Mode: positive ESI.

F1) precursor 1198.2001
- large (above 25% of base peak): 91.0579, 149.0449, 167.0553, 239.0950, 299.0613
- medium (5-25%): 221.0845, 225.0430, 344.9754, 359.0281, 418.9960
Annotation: Likely siloxane background ion. (p = 0.95). Elutes at 776 s.

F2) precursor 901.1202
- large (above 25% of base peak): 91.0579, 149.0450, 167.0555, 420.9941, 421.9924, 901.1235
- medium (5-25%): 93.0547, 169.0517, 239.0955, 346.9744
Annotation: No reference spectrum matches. Formula: undetermined. Small ions: 149.0450 C5H9O5+, 93.0547 C3H9O3+. Elutes at 765 s.

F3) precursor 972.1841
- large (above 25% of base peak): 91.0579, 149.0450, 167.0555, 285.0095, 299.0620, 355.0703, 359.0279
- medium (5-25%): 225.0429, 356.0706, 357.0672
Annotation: Likely siloxane background ion. (p = 0.95). Elutes at 766 s.

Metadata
Source given for the study: environmental samples
Acquired on: Q Exactive
Preparation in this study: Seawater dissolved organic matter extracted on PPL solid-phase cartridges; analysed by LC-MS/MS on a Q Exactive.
Run details: material: seawater dissolved organic matter (PPL extract); extract: PPL solid phase extraction; setting: coastal survey (SMART)
Data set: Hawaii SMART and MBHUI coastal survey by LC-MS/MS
Keywords: DOM, Hawaii, Non-targeted LC-MS/MS
Accession: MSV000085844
